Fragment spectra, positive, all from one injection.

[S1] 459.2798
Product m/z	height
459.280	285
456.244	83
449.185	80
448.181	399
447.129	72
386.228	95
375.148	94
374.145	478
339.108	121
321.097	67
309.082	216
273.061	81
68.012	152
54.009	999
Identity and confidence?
Ion formula probably C20H43O11+. A better scan would help confirm this. Much of the strong signal is not assigned to this ion.

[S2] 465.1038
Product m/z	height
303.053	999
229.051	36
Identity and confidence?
The ion is C21H21O12+. A better scan would help confirm this.

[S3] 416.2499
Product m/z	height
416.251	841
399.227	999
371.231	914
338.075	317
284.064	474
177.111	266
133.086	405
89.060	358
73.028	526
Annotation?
Ion formula probably C17H38NO10+. This spectrum alone may not be enough to confirm it.

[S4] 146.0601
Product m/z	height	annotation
146.060	135	C9H8NO+ precursor
118.065	49	C8H8N+ (CO lost)
68.012	154
54.009	999
Identity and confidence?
The ion is C9H8NO+. A better scan would help confirm this. (p = 0.91).

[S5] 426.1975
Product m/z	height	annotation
426.202	427	C17H32NO11+ precursor
273.063	369
163.062	463
145.051	999
129.019	923	C5H5O4+
127.040	513	C6H7O3+
111.009	761	C5H3O3+
85.029	968	C4H5O2+
Identity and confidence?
The ion is C17H32NO11+. (p = 0.93).

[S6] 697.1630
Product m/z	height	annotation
697.165	396	C30H33O19+ precursor
535.111	339	C24H23O14+
449.110	67	C21H21O11+
287.057	999	C15H11O6+
What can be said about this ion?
Ion C30H33O19+, likely [M+H]+ of C30H32O19; structure open. Likely class: Flavonoids. (p = 0.84).

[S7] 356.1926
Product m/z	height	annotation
356.194	399	C14H30NO9+ precursor
311.170	233	C13H27O8+ (CH3NO lost)
283.176	651	C12H27O7+ (C2H3NO2 lost)
133.085	276
89.059	237	C4H9O2+
73.028	999	C3H5O2+
Which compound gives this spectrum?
Ion C14H30NO9+, likely [M+NH4]+ of C14H26O9; structure open. (p = 0.80).
Candidates for C14H26O9 [M+NH4]+, with the chance of each: O=C(O)CCOCCOCCOCCOCCOCCC(=O)O 19%; O=COCCOCCOCCOCCOCCOCCOC=O (in silico) 14%; other 67%

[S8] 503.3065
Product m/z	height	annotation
503.307	257	C22H47O12+ precursor
500.271	55
448.133	99
447.129	404
361.147	53
357.196	65
356.193	372
328.103	69
309.094	48
227.175	60
198.121	45
197.118	311	C11H17O3+
68.012	158
54.009	999
What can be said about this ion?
Tentatively undecaethylene glycol, OCCOCCOCCOCCOCCOCCOCCOCCOCCOCCOCCO (C22H46O12, [M+H]+). This ion alone may not settle the call. (p = 0.55).

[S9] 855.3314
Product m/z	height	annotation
855.337	460	C41H51N4O16+ precursor
837.326	157
693.281	403
675.272	181
519.200	54
487.173	37
357.145	105	C19H21N2O5+
337.142	799	C19H19N3O3+•
325.119	40
319.131	999	C16H19N2O5+
301.120	522	C16H17N2O4+
259.109	156	C14H15N2O3+
204.066	120	C11H10NO3+
Identity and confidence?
Ion C41H51N4O16+, likely [M+H]+ of C41H50N4O16; structure open. (p = 0.75).

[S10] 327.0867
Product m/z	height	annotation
327.088	999	C18H15O6+ precursor
297.077	157	C17H13O5+ (CH2O lost)
284.068	58	C16H12O5+•
283.062	65
269.083	72
What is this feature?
Ion C18H15O6+, likely [M+H]+ of C18H14O6; structure open. Likely class: Isoflavonoids. (p = 0.89).
Candidates for C18H14O6 [M+H]+, with the chance of each: Cuneatin methyl ether, COc1ccc2c(=O)c(-c3cc4c(cc3OC)OCO4)coc2c1 30%; COc1cc(OC)c2c(=O)cc(-c3ccc4c(c3)OCO4)oc2c1 13%; 7,3'-dimethoxy-4',5'-methylendioxyisoflavone, COc1ccc2c(=O)c(-c3cc(OC)c4c(c3)OCO4)coc2c1 9%; COc1ccc(-c2cc(=O)c3c4c(c(OC)cc3o2)OCO4)cc1 5%; 7-methoxy-2-(6-methoxy-1,3-benzodioxol-5-yl)chromen-4-one, COc1ccc2c(=O)cc(-c3cc4c(cc3OC)OCO4)oc2c1 5%; other 38%

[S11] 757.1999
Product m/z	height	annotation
757.201	999	C36H37O18+ precursor
595.163	54	C34H27O10+
433.115	384	C21H21O10+
415.104	198	C21H19O9+
397.093	118	C21H17O8+
379.082	101	C21H15O7+
367.082	102	C20H15O7+
337.072	198	C19H13O6+
325.092	42	C15H17O8+
313.072	477	C17H13O6+
309.077	43	C18H13O5+
307.082	53	C15H15O7+
283.061	186	C16H11O5+
163.039	358	C9H7O3+
What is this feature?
[M+H]+ of C36H36O18; a weak lead is O=C(C=Cc1ccc(O)c(O)c1)OCC1OC(OC2C(c3c(O)cc4oc(-c5ccc(O)cc5)cc(=O)c4c3O)OC(CO)C(O)C2O)C(O)C(O)C1O or something close to it. Likely class: Flavonoids. (p = 0.53).
Candidates for C36H36O18 [M+H]+, with the chance of each: O=C(C=Cc1ccc(O)c(O)c1)OCC1OC(OC2C(c3c(O)cc4oc(-c5ccc(O)cc5)cc(=O)c4c3O)OC(CO)C(O)C2O)C(O)C(O)C1O 23%; Isovitexin 7-O-(6'''-caffeoyl)-glucopyranoside, O=C(C=Cc1ccc(O)c(O)c1)OCC1OC(Oc2cc3oc(-c4ccc(O)cc4)cc(=O)c3c(O)c2C2OC(CO)C(O)C(O)C2O)C(O)C(O)C1O 8%; other 69%

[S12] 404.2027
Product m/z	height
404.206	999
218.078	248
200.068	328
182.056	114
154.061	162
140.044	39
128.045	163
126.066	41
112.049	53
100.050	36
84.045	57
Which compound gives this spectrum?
Low-mass fragments fit 154.061 C6H8N3O2+, 126.066 C5H8N3O+, 100.050 C3H6N3O+, 84.045 C4H6NO+.

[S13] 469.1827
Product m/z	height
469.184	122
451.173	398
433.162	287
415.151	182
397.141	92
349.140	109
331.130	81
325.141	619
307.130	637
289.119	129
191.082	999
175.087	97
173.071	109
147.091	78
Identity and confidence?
Precursor loses H2O to 451.173, 2 H2O to 433.162, 3 H2O to 415.151, C6H10O5 to 307.130. Ranked ion formulas (unconfirmed): C21H29N2O10+, score 0.76. Top candidate: [M+H]+ of C21H28N2O10. Assuming C21H29N2O10+: assigned ions: 451.173 C21H27N2O9+, 433.162 C21H25N2O8+, 415.151 C21H23N2O7+, 397.141 C21H21N2O6+, 349.140 C17H21N2O6+, 331.130 C17H19N2O5+, 325.141 C15H21N2O6+, 307.130 C15H19N2O5+, 289.119 C15H17N2O4+, 191.082 C10H11N2O2+, 175.087 C10H11N2O+, 173.071 C10H9N2O+, 147.091 C9H11N2+.

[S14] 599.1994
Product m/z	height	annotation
599.200	512	C27H35O15+ precursor
597.183	49
581.189	54	C27H33O14+ (H2O lost)
453.345	103
443.171	81	C24H27O8+
435.130	159	C21H23O10+
345.149	53
68.012	147
54.009	999
Best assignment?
[M+H]+ of C27H34O15; a weak lead is Phloretin + C-Hex, C-Hex, O=C(CCc1ccc(O)cc1)c1c(O)c(C2OC(CO)C(O)C(O)C2O)c(O)c(C2OC(CO)C(O)C(O)C2O)c1O or something close to it. A better scan would help confirm this. (p = 0.69).
Candidates for C27H34O15 [M+H]+, with the chance of each: Phloretin + C-Hex, C-Hex, O=C(CCc1ccc(O)cc1)c1c(O)c(C2OC(CO)C(O)C(O)C2O)c(O)c(C2OC(CO)C(O)C(O)C2O)c1O 39%; O=C(CCc1cc(C2OC(CO)C(O)C(O)C2O)c(O)c(C2OC(CO)C(O)C(O)C2O)c1)c1c(O)cc(O)cc1O 4%; O=C(CCc1cccc(O)c1)c1c(O)c(C2OC(CO)C(O)C(O)C2O)c(O)c(C2OC(CO)C(O)C(O)C2O)c1O (in silico) 3%; other 54%

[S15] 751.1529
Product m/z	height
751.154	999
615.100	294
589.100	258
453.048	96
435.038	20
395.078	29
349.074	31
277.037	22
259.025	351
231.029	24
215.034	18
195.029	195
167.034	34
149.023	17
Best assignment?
Precursor loses C6H10O5 to 589.100. Ranked ion formulas (unconfirmed): C24H35N2O25+, score 0.12.
